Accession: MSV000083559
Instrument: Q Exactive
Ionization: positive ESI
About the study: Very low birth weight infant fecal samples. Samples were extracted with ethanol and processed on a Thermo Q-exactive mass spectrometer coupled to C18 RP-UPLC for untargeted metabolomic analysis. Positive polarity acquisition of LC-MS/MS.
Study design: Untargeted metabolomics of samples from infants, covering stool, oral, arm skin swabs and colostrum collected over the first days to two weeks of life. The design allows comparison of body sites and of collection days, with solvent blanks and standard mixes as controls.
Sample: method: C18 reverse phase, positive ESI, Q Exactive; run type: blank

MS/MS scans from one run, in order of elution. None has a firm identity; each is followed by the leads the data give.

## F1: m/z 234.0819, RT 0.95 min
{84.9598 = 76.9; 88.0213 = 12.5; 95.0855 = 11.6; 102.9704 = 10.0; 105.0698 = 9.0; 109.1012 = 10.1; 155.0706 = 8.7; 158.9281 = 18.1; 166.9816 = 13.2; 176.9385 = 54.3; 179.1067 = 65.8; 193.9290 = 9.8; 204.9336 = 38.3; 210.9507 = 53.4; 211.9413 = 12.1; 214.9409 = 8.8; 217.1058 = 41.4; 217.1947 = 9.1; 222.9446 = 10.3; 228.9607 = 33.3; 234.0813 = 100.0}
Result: Not annotated.

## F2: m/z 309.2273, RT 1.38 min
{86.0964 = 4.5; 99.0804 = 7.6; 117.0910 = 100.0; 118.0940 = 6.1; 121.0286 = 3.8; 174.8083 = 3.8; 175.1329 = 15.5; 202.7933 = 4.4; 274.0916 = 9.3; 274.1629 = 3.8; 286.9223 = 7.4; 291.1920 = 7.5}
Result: Likely formula C15H32O6 ([M+H]+, ion C15H33O6+). A better scan would help confirm this.
Ranked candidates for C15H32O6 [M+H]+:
PPG (5), CC(O)COC(C)COC(C)COC(C)COC(C)CO, p=0.24
OCCCOCCCOCCCOCCCOCCCO, p=0.05
CC(O)COCC(C)OC(C)COCC(C)OC(C)CO, p=0.05
COC(C)COCC(C)OCCOC(C)COCC(C)O, p=0.03
none of these, p=0.63
Peaks:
m/z 99.0804 C6H11O+
m/z 117.0910 C6H13O2+ loss of C9H20O4
m/z 175.1329 C9H19O3+ loss of C6H14O3

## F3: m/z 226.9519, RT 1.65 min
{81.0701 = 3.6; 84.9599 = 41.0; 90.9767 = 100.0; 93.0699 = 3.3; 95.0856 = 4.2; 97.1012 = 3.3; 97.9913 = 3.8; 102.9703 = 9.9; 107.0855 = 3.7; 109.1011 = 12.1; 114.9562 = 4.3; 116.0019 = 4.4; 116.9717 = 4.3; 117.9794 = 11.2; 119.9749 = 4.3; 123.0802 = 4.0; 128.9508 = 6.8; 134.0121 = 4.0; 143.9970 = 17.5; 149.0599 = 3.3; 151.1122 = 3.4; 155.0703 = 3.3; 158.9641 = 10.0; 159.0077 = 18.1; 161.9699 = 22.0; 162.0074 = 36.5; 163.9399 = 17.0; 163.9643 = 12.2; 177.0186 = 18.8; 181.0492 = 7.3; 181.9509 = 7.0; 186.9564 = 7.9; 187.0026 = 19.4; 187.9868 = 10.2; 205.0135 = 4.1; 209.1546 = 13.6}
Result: Likely salt cluster ion: C3HO4F3Na3+.

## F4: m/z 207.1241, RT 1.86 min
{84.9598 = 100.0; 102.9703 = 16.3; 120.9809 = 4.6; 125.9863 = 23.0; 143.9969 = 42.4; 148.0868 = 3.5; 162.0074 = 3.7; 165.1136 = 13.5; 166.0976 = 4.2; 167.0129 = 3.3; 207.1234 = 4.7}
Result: Best ion formula, uncertain: C10H15N4O+. This spectrum alone may not be enough to confirm it. Much of the strong signal is not assigned to this ion.

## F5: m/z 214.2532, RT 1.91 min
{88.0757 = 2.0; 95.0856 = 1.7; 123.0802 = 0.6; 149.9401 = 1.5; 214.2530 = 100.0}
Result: Best ion formula, uncertain: C14H32N+.

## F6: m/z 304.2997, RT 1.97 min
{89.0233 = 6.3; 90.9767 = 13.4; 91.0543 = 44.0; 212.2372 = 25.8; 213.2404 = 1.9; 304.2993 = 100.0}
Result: [M]+ of C21H38N; a weak lead is Benzododecinium, CCCCCCCCCCCC[N+](C)(C)Cc1ccccc1 or something close to it. This spectrum alone may not be enough to confirm it.
Ranked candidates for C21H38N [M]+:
Benzododecinium, CCCCCCCCCCCC[N+](C)(C)Cc1ccccc1, p=0.67
none of these, p=0.33
Peaks:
m/z 91.0543 C7H7+
m/z 212.2372 C14H30N+ loss of C7H8
m/z 304.2993 C21H38N+ (precursor)

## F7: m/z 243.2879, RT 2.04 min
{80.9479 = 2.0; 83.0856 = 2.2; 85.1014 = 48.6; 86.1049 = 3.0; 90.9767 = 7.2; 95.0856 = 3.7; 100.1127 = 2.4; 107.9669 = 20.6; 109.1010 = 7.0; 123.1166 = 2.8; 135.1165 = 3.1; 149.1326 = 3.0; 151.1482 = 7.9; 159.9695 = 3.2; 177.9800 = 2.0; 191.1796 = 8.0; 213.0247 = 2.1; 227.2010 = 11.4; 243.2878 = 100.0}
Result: Best ion formula, uncertain: C16H36N+. The selected precursor is its M+1 isotope peak.

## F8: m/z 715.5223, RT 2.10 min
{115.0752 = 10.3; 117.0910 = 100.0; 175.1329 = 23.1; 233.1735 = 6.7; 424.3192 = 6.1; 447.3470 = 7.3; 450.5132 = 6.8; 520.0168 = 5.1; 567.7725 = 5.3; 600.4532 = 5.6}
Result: Tentatively PPG (12), CC(O)COC(C)COC(C)COC(C)COC(C)COC(C)COC(C)COC(C)COC(C)COC(C)COC(C)COC(C)CO (C36H74O13, [M+H]+). Class: Organooxygen compounds.
Ranked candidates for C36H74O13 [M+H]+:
PPG (12), CC(O)COC(C)COC(C)COC(C)COC(C)COC(C)COC(C)COC(C)COC(C)COC(C)COC(C)COC(C)CO, p=0.67
none of these, p=0.33
Peaks:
m/z 115.0752 C6H11O2+
m/z 117.0910 C6H13O2+
m/z 175.1329 C9H19O3+
m/z 233.1735 C12H25O4+

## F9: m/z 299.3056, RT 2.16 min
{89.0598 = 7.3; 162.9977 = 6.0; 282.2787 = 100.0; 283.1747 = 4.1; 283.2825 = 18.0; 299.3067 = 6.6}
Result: Likely formula C18H38N2O ([M+H]+, ion C18H39N2O+).
Ranked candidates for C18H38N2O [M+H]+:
N-(2-aminoethyl)hexadecanamide, CCCCCCCCCCCCCCCC(=O)NCCN, p=0.15
CCCCCCCCCCCCCCC(=O)NCCCN (in silico), p=0.08
none of these, p=0.77
Peaks:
m/z 282.2787 C18H36NO+ loss of NH3
m/z 299.3067 C18H39N2O+ (precursor)

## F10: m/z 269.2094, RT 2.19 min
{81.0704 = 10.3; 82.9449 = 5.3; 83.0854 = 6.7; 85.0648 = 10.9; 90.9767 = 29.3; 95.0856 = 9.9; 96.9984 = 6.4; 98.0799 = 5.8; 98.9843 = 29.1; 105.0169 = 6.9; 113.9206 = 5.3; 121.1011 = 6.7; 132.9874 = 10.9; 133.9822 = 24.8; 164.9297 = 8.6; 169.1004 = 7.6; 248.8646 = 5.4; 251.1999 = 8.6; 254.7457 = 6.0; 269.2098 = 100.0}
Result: Likely inorganic or metal-containing ion. A better scan would help confirm this.

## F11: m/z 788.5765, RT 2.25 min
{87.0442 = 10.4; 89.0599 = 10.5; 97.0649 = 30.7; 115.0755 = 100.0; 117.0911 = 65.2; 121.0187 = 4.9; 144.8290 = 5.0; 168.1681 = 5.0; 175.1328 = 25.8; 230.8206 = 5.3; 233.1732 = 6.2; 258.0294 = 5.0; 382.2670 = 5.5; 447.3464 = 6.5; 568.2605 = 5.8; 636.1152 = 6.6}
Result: Best ion formula, uncertain: C39H82NO14+.
Ranked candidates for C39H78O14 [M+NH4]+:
CC(O)COC(C)COC(C)COC(C)COC(C)COC(C)COC(C)COC(C)COC(C)COC(C)COC(C)COC(C)COCC1CO1 (in silico), p=0.16
none of these, p=0.84
Peaks:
m/z 87.0442 C4H7O2+
m/z 89.0599 C4H9O2+
m/z 97.0649 C6H9O+
m/z 115.0755 C6H11O2+
m/z 117.0911 C6H13O2+
m/z 175.1328 C9H19O3+

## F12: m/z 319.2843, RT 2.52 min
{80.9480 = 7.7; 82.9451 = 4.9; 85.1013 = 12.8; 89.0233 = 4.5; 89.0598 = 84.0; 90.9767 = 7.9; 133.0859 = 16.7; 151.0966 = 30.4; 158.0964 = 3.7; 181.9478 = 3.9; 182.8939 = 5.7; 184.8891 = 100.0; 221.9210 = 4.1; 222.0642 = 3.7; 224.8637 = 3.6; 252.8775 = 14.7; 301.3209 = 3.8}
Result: Ion formula C18H39O4+; adduct and structure open. Class: Organooxygen compounds.
Peaks:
m/z 85.1013 C6H13+
m/z 89.0233 C3H5O3+
m/z 151.0966 C6H15O4+ loss of C12H24

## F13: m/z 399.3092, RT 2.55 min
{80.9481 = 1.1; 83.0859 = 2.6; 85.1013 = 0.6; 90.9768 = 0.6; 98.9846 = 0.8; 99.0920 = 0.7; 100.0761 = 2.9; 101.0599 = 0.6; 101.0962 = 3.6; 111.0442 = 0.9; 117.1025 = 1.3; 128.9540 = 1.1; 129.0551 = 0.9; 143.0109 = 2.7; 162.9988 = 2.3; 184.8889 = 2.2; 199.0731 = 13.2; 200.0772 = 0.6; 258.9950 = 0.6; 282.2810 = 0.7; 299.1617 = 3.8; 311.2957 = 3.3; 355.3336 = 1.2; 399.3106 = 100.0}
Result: Ion formula C21H44NaO5+; adduct and structure open. Another ion of the same compound would help confirm this.

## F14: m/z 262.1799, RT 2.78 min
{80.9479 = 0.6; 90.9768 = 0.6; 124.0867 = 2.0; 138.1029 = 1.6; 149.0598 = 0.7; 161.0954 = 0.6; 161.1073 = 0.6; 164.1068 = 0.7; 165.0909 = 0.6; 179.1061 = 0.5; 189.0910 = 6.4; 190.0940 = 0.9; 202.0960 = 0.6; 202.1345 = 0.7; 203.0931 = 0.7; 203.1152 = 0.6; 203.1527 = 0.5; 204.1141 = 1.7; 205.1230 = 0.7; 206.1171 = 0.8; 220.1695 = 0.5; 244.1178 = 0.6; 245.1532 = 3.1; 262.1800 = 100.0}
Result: Likely formula C16H23NO2 ([M+H]+, ion C16H24NO2+).
Peaks:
m/z 149.0598 C9H9O2+ loss of C7H15N
m/z 161.0954 C11H13O+ loss of C5H11NO
m/z 164.1068 C10H14NO+ loss of C6H10O
m/z 165.0909 C10H13O2+ loss of C6H11N
m/z 179.1061 C11H15O2+ loss of C5H9N
m/z 189.0910 C12H13O2+ loss of C4H11N
m/z 202.1345 C14H18O+•
m/z 204.1141 C13H16O2+•
m/z 205.1230 C13H17O2+ loss of C3H7N
m/z 206.1171 C12H16NO2+ loss of C4H8
m/z 220.1695 C14H22NO+ loss of C2H2O
m/z 245.1532 C16H21O2+ loss of NH3
m/z 262.1800 C16H24NO2+ (precursor)

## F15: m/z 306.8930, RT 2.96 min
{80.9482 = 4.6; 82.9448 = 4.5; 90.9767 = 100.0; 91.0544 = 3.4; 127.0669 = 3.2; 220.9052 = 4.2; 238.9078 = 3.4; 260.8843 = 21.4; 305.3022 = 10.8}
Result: Likely inorganic or metal-containing ion.

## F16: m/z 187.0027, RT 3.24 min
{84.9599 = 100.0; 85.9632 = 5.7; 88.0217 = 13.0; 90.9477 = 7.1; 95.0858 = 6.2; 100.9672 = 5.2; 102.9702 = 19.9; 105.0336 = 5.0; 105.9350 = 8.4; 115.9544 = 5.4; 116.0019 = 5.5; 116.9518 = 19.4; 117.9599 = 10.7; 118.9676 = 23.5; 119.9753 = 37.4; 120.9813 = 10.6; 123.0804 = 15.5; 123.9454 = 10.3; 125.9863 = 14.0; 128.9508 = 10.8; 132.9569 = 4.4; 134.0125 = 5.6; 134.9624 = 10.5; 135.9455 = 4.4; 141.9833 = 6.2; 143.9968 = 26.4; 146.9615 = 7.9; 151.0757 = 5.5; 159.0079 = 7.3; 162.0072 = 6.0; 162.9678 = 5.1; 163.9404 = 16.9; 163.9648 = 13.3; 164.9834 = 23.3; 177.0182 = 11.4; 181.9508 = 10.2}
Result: Likely inorganic or metal-containing ion.
